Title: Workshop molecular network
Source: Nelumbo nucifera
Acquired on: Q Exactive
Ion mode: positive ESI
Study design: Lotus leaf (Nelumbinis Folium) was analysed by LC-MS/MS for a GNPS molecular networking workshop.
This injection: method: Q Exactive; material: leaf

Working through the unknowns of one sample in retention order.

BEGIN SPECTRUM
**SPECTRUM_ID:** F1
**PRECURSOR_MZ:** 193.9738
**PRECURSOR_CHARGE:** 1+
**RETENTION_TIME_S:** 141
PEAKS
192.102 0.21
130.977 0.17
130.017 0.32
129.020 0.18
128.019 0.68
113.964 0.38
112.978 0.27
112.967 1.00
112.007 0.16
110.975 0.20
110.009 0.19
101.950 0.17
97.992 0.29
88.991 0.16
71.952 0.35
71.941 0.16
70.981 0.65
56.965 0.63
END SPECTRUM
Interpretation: Probably not a sample metabolite as such: calcium adduct ion, CaC4H5NO4Na+. Estimated probability 0.62.

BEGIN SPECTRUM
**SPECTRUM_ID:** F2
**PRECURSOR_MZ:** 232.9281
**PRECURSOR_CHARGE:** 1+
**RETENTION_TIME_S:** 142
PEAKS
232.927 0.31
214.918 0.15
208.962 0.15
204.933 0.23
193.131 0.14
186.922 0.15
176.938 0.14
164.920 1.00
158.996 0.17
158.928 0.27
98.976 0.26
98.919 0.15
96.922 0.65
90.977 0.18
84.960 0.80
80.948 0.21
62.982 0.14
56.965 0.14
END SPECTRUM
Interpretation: Likely inorganic or metal-containing ion. Estimated probability 0.80.

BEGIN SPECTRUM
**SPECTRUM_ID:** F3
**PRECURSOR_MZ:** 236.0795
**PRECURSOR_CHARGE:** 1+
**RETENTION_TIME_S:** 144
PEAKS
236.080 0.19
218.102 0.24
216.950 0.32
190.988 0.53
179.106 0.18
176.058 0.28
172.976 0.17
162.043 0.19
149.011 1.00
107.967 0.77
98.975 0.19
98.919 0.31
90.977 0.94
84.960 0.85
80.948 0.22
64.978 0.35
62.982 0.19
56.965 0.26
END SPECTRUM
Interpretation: Mass differences fit C2H4O2 to 176.058. No confident formula. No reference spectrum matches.

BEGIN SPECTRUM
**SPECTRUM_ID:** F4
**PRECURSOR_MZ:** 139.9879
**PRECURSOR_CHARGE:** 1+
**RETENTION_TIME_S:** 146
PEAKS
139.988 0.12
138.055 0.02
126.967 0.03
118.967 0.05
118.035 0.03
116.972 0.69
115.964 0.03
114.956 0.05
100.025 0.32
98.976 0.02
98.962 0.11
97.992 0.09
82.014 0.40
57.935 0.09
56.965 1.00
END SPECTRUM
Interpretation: Likely inorganic or metal-containing ion. Estimated probability 0.80.

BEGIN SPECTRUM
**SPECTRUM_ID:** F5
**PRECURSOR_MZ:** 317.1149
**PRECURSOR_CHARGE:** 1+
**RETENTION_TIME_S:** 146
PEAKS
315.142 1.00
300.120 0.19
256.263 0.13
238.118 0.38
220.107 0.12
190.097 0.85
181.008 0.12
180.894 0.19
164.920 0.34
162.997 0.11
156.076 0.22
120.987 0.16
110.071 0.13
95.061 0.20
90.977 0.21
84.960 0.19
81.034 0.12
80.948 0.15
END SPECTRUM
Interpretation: By mass alone: 110.071 C5H8N3+, 95.061 C5H7N2+, 81.034 C5H5O+. No confident formula. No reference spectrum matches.

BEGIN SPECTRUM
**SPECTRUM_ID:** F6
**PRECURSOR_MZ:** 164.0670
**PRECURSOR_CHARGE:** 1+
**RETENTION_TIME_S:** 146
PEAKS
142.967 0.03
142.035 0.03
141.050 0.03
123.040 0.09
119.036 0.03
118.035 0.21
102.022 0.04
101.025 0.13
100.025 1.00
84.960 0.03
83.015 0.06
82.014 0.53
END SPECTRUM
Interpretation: Probably not a sample metabolite as such: magnesium adduct ion, MgC6H10N3O+. Estimated probability 0.87.

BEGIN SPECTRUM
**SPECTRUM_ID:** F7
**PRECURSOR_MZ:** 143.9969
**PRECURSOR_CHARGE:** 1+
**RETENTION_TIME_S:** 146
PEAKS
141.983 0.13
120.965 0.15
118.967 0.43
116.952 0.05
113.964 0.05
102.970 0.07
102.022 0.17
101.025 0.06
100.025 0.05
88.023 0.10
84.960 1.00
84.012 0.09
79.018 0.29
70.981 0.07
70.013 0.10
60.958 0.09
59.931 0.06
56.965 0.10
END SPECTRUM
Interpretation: Likely inorganic or metal-containing ion. Estimated probability 0.80.

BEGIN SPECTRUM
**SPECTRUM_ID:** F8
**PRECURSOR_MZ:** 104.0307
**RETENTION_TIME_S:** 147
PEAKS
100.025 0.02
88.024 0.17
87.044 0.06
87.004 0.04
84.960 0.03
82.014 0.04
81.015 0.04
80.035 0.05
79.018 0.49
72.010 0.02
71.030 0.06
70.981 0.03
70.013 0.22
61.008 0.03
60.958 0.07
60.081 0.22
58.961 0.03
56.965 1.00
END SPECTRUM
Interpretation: No confident formula. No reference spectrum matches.

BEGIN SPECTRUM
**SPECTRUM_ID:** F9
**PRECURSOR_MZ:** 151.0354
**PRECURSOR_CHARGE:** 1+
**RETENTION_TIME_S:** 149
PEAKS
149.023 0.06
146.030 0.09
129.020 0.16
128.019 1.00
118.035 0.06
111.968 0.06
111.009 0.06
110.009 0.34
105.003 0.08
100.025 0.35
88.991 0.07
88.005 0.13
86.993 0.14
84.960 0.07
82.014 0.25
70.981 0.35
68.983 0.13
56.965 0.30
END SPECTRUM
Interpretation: Probably not a sample metabolite as such: magnesium adduct ion, MgC5H7N2O2+. A better scan would help confirm this. Estimated probability 0.77.

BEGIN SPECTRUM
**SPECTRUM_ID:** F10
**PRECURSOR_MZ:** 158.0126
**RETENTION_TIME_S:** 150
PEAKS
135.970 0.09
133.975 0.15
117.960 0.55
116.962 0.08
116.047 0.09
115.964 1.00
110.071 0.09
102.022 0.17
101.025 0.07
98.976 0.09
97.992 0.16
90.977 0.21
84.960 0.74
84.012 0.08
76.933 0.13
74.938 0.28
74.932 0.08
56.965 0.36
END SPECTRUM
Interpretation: Likely inorganic or metal-containing ion. Estimated probability 0.80.

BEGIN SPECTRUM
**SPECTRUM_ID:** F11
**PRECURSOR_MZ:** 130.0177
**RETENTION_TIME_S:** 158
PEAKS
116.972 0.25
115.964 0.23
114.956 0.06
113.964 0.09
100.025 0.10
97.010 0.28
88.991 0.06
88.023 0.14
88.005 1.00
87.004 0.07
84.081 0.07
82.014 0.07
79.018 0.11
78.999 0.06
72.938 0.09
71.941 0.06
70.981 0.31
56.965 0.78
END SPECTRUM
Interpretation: No confident formula. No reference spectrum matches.

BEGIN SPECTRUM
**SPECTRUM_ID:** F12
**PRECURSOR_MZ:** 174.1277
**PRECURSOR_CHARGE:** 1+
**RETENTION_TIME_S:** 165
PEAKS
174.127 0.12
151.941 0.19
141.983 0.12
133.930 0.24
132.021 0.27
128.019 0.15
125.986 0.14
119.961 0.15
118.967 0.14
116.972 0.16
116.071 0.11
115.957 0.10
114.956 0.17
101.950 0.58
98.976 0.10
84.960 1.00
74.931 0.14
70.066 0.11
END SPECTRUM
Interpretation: Tentative composition C12H16N+. The call may need more than this one scan. Some main peaks are unassigned, so the spectrum may be mixed.

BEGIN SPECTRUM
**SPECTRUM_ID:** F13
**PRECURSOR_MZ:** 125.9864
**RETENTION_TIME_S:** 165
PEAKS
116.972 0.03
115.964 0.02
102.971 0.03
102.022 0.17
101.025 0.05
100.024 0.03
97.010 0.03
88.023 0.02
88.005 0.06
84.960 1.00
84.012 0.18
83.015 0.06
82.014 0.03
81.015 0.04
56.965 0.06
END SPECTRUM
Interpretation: Probably not a sample metabolite as such: calcium adduct ion, CaC3H4NO2+. Estimated probability 0.59.

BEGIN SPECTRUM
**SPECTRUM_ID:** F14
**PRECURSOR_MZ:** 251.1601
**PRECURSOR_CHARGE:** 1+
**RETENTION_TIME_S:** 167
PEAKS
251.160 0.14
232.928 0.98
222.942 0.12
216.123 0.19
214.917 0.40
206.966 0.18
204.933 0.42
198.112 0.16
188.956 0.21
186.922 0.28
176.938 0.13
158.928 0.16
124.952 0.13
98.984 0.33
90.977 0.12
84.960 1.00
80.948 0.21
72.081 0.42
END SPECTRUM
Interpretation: Mass differences fit H2O + NH3 to 216.123. By mass alone: 72.081 C4H10N+. No confident formula. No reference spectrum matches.

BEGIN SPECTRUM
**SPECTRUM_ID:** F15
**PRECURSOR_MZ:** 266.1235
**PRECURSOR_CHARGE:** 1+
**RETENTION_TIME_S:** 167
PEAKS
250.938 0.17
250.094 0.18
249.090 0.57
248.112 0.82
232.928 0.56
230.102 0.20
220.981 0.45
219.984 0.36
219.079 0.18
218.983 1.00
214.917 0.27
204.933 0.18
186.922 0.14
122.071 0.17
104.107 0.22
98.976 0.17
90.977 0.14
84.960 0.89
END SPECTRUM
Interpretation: Tentative composition C10H20NO7+. The call may need more than this one scan. Some main peaks are unassigned, so the spectrum may be mixed.

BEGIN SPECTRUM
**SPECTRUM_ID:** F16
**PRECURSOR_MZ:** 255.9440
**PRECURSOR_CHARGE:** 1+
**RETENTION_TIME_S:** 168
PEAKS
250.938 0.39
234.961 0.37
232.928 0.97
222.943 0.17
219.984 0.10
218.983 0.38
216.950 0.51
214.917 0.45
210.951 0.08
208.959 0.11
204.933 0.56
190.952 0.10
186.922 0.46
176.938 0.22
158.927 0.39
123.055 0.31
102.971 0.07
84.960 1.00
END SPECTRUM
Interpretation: Likely inorganic or metal-containing ion. Estimated probability 0.80.

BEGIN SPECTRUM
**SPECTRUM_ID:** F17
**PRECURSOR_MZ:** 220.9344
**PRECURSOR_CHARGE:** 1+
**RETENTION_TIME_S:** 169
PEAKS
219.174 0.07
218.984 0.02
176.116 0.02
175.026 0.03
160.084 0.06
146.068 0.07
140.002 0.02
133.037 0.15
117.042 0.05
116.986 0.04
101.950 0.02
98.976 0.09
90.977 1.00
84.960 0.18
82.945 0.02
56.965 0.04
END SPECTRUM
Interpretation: Likely inorganic or metal-containing ion. Estimated probability 0.80.

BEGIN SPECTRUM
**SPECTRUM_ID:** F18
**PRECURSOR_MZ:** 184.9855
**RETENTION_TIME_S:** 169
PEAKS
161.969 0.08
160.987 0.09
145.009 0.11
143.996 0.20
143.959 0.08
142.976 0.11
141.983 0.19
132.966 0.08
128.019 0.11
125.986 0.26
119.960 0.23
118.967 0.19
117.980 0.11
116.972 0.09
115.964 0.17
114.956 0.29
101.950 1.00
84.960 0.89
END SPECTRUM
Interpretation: Likely inorganic or metal-containing ion. Estimated probability 0.80.

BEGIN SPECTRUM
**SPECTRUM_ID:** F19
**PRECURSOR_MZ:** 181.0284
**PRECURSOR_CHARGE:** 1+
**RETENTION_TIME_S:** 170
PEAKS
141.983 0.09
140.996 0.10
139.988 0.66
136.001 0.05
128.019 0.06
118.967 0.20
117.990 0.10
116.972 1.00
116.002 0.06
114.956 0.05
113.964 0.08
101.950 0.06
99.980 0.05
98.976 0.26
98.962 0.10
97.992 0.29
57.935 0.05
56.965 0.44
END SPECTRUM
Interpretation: Likely inorganic or metal-containing ion. Estimated probability 0.80.

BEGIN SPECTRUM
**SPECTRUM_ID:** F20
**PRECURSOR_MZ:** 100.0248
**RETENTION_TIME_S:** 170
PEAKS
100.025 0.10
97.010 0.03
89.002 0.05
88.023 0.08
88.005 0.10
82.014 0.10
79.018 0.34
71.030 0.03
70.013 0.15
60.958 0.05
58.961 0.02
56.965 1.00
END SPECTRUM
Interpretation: Mass differences fit H2O to 82.014. No confident formula. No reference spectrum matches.

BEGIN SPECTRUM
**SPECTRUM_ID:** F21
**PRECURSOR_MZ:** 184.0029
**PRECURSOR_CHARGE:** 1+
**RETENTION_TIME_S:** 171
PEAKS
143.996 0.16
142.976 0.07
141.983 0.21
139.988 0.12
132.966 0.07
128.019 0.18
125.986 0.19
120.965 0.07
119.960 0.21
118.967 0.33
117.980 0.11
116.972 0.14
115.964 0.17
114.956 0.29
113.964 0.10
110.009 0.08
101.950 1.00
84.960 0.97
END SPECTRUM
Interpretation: Likely inorganic or metal-containing ion. Estimated probability 0.80.

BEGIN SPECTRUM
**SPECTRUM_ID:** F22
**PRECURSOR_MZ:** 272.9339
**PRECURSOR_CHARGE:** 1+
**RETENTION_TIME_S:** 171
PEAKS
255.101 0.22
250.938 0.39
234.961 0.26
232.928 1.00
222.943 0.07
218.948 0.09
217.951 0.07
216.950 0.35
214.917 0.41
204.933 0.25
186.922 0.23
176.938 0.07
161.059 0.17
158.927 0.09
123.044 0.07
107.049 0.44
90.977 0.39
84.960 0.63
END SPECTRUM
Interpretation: Likely inorganic or metal-containing ion. Estimated probability 0.65.

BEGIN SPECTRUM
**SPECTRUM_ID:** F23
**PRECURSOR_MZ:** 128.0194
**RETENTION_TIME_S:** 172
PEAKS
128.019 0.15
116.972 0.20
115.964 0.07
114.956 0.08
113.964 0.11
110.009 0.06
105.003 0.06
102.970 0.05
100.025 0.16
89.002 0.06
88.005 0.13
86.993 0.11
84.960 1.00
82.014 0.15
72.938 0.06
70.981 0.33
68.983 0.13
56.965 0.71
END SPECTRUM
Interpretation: Likely inorganic or metal-containing ion. Estimated probability 0.80.

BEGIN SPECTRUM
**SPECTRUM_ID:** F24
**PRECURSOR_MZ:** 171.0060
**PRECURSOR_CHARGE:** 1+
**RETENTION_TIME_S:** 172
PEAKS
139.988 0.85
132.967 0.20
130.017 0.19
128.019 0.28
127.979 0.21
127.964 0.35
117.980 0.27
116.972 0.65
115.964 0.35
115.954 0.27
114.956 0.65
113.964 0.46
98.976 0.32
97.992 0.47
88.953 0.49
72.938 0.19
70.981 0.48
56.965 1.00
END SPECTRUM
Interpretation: Likely inorganic or metal-containing ion. Estimated probability 0.80.

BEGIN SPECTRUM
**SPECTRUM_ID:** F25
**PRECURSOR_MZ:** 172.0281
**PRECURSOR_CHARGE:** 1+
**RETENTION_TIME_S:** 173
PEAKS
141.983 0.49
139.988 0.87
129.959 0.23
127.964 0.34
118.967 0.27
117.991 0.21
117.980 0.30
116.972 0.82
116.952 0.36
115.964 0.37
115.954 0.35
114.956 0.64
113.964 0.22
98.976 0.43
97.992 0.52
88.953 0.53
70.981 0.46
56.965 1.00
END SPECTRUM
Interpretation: Likely inorganic or metal-containing ion. Estimated probability 0.65.
